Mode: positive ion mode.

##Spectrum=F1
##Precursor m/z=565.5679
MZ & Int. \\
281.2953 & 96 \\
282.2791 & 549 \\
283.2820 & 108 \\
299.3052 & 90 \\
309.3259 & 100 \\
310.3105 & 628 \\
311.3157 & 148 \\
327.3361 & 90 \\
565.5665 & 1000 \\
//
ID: [M+H]+ of C36H72N2O2; probably N-[2-(hexadecanoylamino)ethyl]octadecanamide, CCCCCCCCCCCCCCCCCC(=O)NCCNC(=O)CCCCCCCCCCCCCCC or a near isomer. RT 9.0 min.
Ranked candidates for C36H72N2O2 [M+H]+: 0.73 N-[2-(hexadecanoylamino)ethyl]octadecanamide, CCCCCCCCCCCCCCCCCC(=O)NCCNC(=O)CCCCCCCCCCCCCCC; 0.27 not listed
Assigned peaks: m/z 565.5665 precursor; m/z 327.3361 C20H43N2O+; m/z 310.3105 C20H40NO+; m/z 309.3259 C20H41N2+; m/z 299.3052 C18H39N2O+; m/z 282.2791 C18H36NO+; m/z 281.2953 C18H37N2+

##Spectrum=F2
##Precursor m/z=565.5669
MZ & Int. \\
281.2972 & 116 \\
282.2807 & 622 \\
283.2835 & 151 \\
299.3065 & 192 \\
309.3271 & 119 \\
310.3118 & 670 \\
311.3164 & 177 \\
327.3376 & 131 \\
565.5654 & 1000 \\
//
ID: Composition C36H73N2O2+; not identified further. RT 9.0 min.

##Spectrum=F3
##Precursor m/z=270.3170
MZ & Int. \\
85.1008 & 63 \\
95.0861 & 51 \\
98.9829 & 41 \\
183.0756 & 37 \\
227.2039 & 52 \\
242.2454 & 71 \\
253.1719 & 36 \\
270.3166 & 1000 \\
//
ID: Best ion formula, uncertain: C18H40N+. A better scan would help confirm this. RT 9.0 min.

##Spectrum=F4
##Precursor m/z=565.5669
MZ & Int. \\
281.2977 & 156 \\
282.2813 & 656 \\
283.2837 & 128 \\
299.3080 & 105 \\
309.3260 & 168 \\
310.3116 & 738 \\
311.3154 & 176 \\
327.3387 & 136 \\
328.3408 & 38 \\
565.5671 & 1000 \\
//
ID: Composition C36H73N2O2+; not identified further. A better scan would help confirm this. RT 9.0 min.

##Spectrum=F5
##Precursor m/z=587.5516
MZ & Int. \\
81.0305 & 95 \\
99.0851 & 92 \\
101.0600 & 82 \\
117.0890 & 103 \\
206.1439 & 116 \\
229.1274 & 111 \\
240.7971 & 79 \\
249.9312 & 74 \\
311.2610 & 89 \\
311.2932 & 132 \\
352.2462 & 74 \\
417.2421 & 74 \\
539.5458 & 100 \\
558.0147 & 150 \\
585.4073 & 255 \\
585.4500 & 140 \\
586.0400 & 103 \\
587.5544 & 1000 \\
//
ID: Neutral losses: CH4S to 539.5458. Small ions: 101.0600 C5H9O2+. No formula scored well. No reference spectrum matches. RT 9.0 min.

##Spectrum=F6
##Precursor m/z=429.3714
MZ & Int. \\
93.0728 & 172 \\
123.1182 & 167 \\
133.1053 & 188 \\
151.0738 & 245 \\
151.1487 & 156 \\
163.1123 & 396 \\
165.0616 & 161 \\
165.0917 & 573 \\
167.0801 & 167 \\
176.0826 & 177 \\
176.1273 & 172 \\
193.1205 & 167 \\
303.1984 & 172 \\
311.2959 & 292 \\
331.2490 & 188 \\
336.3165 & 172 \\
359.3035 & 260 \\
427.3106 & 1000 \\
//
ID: Small ions: 165.0917 C10H13O2+, 163.1123 C11H15O+, 151.1487 C11H19+. No formula scored well. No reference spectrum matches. RT 9.1 min.

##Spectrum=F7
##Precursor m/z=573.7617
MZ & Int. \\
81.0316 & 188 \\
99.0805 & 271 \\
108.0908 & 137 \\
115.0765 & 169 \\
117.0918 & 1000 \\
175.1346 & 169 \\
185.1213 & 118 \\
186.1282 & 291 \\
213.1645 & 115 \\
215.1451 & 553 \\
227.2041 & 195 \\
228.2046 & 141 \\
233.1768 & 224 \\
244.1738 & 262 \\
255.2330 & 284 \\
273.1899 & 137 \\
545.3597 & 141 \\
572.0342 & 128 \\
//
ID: Small ions: 99.0805 C6H11O+. No formula scored well. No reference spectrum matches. RT 9.1 min.

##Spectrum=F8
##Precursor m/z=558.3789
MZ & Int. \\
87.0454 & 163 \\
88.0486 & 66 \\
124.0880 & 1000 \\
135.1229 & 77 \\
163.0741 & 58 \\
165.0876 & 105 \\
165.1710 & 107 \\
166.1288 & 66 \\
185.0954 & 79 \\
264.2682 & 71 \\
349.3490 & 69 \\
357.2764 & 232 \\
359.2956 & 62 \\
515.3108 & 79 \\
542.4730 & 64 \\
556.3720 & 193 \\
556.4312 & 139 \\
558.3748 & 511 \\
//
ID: Best ion formula, uncertain: C33H52NO6+. RT 9.2 min.
Assigned peaks: m/z 558.3748 precursor; m/z 359.2956 C24H39O2+; m/z 357.2764 C24H37O2+; m/z 264.2682 C18H34N+; m/z 185.0954 C13H13O+; m/z 163.0741 C10H11O2+

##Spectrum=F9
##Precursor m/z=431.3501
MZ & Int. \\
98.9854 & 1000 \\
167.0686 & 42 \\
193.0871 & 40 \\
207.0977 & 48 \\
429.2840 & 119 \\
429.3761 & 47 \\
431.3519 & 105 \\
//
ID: Best ion formula, uncertain: C28H47O3+. A better scan would help confirm this. Some main peaks are unassigned, so the spectrum may be mixed. RT 9.2 min.

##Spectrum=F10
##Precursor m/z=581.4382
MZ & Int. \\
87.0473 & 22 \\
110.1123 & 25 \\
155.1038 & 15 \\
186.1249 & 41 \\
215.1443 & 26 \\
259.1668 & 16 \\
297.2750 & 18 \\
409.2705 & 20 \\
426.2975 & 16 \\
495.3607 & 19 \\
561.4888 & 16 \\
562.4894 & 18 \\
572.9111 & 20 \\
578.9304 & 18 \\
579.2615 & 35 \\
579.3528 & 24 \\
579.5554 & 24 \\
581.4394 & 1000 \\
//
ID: Best ion formula, uncertain: C32H62NaO7+. Another ion of the same compound would help confirm this. RT 9.2 min.

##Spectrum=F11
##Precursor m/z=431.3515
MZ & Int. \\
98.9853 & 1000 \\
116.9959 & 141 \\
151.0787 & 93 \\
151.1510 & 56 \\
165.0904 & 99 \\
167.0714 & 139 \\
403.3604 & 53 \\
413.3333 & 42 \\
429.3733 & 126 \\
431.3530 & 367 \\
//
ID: Best ion formula, uncertain: C28H47O3+. A better scan would help confirm this. Some main peaks are unassigned, so the spectrum may be mixed. RT 9.2 min.

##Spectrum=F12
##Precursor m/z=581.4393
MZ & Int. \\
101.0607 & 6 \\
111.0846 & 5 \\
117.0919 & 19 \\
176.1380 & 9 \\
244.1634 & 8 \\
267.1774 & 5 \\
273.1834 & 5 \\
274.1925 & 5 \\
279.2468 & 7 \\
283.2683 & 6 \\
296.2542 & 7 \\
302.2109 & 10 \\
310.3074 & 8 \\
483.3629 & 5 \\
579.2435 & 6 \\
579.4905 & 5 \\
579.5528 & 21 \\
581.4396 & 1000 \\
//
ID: Best ion formula, uncertain: C32H62NaO7+. Another ion of the same compound would help confirm this. RT 9.2 min.

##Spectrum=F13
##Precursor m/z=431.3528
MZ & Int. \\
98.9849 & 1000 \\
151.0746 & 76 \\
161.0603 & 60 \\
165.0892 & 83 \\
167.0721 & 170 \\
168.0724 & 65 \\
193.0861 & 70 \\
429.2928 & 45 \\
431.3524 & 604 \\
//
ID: Best ion formula, uncertain: C28H47O3+. A better scan would help confirm this. Some main peaks are unassigned, so the spectrum may be mixed. RT 9.2 min.

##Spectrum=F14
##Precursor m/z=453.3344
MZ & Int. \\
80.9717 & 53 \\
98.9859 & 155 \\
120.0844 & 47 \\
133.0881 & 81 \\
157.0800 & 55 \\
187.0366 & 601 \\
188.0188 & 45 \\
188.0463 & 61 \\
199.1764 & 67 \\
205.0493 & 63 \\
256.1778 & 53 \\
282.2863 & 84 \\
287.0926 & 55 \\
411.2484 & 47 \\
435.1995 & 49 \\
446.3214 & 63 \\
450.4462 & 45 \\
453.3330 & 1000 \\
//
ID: Composition C30H45O3+; not identified further. A better scan would help confirm this. RT 9.2 min.

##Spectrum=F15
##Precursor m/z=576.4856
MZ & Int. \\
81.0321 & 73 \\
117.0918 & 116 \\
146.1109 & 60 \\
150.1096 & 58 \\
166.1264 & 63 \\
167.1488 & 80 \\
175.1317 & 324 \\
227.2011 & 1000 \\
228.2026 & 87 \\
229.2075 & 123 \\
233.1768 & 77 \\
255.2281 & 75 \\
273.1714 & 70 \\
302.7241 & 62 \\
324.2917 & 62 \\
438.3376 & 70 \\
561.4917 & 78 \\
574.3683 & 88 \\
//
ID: C32H66NO7+; most likely C32H62O7 as [M+NH4]+. No structure assigned. A better scan would help confirm this. RT 9.2 min.
Ranked candidates for C32H62O7 [M+NH4]+: 0.21 CCCCCCCCCCCC(=O)OCCOCCOCCOCCOC(=O)CCCCCCCCCCC; 0.79 not listed
Assigned peaks: m/z 227.2011 C14H27O2+; m/z 175.1317 C9H19O3+

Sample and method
Species: Homo sapiens
MS platform: maXis impact HD
Extract: 90% ethanol-water
Material: stool (fecal swab)
Method: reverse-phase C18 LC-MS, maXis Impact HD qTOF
Study: American Gut Phase 1 - Metabolomics
